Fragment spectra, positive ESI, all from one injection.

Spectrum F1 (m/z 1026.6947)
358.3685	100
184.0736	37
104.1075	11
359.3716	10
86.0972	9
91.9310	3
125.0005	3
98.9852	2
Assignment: Low-mass fragments fit 104.1075 C5H14NO+, 86.0972 C5H12N+. RT 4.9 min.

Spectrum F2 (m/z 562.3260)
104.1076	100	C5H14NO+
562.3280	50	C26H54KNO7P+ precursor
86.0972	21	C5H12N+
503.2535	19	C23H45KO7P+ (loss of C3H9N)
119.0862	11	C9H11+
59.0613	10
91.9326	5
105.1111	3
88.1127	3
Assignment: Tentatively the lipid LPC 18:0 (C26H54NO7P, [M+K]+). RT 4.9 min.

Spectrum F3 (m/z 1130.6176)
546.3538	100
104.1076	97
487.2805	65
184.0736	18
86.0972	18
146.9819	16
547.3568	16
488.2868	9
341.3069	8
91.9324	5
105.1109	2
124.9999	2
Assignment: Low-mass fragments fit 104.1076 C5H14NO+, 86.0972 C5H12N+. Often a marker: 104.1076 (choline); isomers are possible. RT 5.0 min.

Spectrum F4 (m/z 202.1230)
202.1229	100	C13H16NO+ precursor
174.0916	38	C11H12NO+ (loss of C2H4)
175.0950	3
173.0838	1
102.0920	1
145.0883	1
Assignment: Tentatively 6-ethoxy-2,4-dimethylquinoline, CCOc1ccc2nc(C)cc(C)c2c1 (C13H15NO, [M+H]+). Class: Quinolines and derivatives. RT 5.0 min.
Possible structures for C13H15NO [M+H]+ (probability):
  6-ethoxy-2,4-dimethylquinoline, CCOc1ccc2nc(C)cc(C)c2c1 0.67
  none of these 0.33

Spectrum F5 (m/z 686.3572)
669.3331	100	C34H55O9P2+ (loss of NH3)
102.1283	73
91.0581	68
83.0499	57	C5H7O+
299.1393	49	C14H21NO6+•
195.0424	47	C6H12O5P+
369.1833	46	C19H30O5P+
313.1207	45	C15H22O5P+
181.0264	44	C5H10O5P+
73.0477	44
73.0293	29	C3H5O2+
670.3345	28
59.0613	26
613.2695	26	C30H47O9P2+ (loss of C4H11N)
431.0909	26	C17H23NO8P2+•
430.0907	23
557.2056	23	C26H39O9P2+ (loss of C8H19N)
361.0266	22
360.0300	20
167.0561	20	C5H11O6+
225.0434	20	C13H7NO3+•
359.0283	20
189.0319	16	C7H10O4P+
429.0880	16	C18H23O8P2+
227.0466	15	C10H12O4P+
91.9289	15
355.0705	15
239.0956	14	C15H13NO2+•
Assignment: Tentative composition C34H58NO9P2+. This scan alone may not settle the call. RT 5.0 min.

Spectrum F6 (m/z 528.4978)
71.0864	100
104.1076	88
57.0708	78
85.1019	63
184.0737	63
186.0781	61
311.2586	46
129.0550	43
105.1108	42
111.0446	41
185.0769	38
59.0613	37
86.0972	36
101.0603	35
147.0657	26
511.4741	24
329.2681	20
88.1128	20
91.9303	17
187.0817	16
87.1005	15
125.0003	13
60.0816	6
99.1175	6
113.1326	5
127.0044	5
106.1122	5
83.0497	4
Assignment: Candidate ion formulas, none certain: C32H66NO4+, score 0.87. Assuming C32H66NO4+: peaks explained: 511.4741 C32H63O4+, 147.0657 C6H11O4+, 129.0550 C6H9O3+, 113.1326 C8H17+, 111.0446 C6H7O2+, 101.0603 C5H9O2+, 99.1175 C7H15+, 85.1019 C6H13+, 83.0497 C5H7O+, 71.0864 C5H11+, 57.0708 C4H9+. Neutral losses: NH3 to 511.4741. RT 4.9 min.

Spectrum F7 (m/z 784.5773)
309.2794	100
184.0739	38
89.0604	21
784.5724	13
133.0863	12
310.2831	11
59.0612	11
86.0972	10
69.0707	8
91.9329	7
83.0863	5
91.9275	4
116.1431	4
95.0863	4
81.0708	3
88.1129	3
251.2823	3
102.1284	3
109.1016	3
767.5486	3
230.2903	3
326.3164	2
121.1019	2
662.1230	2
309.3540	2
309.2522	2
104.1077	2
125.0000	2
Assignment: Low-mass fragments fit 89.0604 C4H9O2+, 86.0972 C5H12N+, 83.0863 C6H11+, 69.0707 C5H9+, 59.0612 C2H7N2+. Often a marker: 89.0604 (polyethylene glycol unit); isomers are possible. RT 5.0 min.

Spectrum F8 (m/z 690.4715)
184.0737	100
86.0971	19	C5H12N+
690.4717	17	C36H69NO9P+ precursor
125.0002	9	C2H6O4P+
59.0612	5
104.1076	4	C5H14NO+
60.0816	4	C3H10N+
88.1128	4
185.0775	3
91.9343	3
91.9281	3
Assignment: Tentatively the lipid PC 28:2;O (C36H68NO9P, [M+H]+). This scan alone may not settle the call. RT 5.0 min.

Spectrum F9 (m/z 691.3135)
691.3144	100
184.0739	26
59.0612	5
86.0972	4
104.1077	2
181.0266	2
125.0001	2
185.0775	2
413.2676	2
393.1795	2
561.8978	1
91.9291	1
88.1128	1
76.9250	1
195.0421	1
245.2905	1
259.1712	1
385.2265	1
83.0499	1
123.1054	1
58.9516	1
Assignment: Low-mass fragments fit 104.1077 C5H14NO+, 86.0972 C5H12N+, 59.0612 C2H7N2+. RT 5.0 min.

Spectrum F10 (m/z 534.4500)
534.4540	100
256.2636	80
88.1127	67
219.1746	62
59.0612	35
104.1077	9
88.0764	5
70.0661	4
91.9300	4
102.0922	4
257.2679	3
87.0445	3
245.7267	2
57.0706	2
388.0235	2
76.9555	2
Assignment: Candidate ion formulas, none certain: C33H60NO4+, score 0.57. Assuming C33H60NO4+: fragment formulas: 256.2636 C16H34NO+, 219.1746 C15H23O+, 104.1077 C5H14NO+, 102.0922 C5H12NO+, 88.1127 C5H14N+, 88.0764 C4H10NO+, 70.0661 C4H8N+. RT 5.0 min.

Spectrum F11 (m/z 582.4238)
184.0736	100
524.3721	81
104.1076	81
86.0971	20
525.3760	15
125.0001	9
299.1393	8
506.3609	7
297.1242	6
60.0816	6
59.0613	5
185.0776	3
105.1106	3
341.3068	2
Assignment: Low-mass fragments fit 104.1076 C5H14NO+, 86.0971 C5H12N+, 60.0816 C3H10N+, 59.0613 C2H7N2+. Often a marker: 104.1076 (choline); isomers are possible. RT 5.0 min.

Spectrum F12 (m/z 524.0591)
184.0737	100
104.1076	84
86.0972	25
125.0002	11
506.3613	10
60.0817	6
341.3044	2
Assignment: Low-mass fragments fit 104.1076 C5H14NO+, 86.0972 C5H12N+, 60.0817 C3H10N+. Often a marker: 104.1076 (choline); isomers are possible. RT 5.0 min.

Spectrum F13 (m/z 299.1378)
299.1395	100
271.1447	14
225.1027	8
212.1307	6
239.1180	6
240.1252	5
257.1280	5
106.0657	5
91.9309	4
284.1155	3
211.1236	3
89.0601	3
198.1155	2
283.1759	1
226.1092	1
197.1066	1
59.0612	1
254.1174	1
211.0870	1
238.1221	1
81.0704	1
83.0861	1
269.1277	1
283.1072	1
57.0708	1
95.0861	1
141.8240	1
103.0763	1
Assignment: Neutral losses: CO to 271.1447, C2H2O to 257.1280, C2H4O2 to 239.1180. Low-mass fragments fit 106.0657 C7H8N+, 95.0861 C7H11+, 89.0601 C4H9O2+, 83.0861 C6H11+, 81.0704 C6H9+, 59.0612 C2H7N2+, 57.0708 C4H9+. Often a marker: 89.0601 (polyethylene glycol unit); isomers are possible. RT 5.0 min.

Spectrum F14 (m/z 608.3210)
104.1076	100	C5H14NO+
184.0740	24
608.3225	24	C28H51NO11P+ precursor
198.9686	16
86.0972	15	C5H12N+
309.1208	13
59.0612	10
91.9319	10
88.1128	6	C5H14N+
180.9576	6
310.1254	6
102.1282	3
105.1109	3
60.0816	3
84.9120	3
477.2237	3
Assignment: Tentative composition C28H51NO11P+. RT 5.0 min.
Possible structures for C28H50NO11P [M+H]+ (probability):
  2-(prostaglandin G2)-glycero-3-phosphocholine, CCCCCC(C=CC1C2CC(OO2)C1CC=CCCCC(=O)OC(CO)COP(=O)([O-])OCC[N+](C)(C)C)OO 0.25
  CCCCCC(O)C=CC1C(O)CC(O)C1CC=CCC(=O)OC(COC(C)=O)COP(=O)([O-])OCC[N+](C)(C)C 0.06
  CCCCCC(O)C=CC1C(O)CC(O)C1CC=CCC(=O)OCC(COP(=O)([O-])OCC[N+](C)(C)C)OC(C)=O 0.05
  none of these 0.64

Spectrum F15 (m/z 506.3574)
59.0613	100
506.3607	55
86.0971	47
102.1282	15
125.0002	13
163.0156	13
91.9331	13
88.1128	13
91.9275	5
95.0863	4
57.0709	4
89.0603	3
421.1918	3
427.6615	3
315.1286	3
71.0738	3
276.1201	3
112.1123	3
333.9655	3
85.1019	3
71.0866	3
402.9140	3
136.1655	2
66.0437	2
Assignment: Tentative composition C26H53NO6P+. RT 5.0 min.

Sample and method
Organism: Homo sapiens
MS platform: Q-Exactive
Preparation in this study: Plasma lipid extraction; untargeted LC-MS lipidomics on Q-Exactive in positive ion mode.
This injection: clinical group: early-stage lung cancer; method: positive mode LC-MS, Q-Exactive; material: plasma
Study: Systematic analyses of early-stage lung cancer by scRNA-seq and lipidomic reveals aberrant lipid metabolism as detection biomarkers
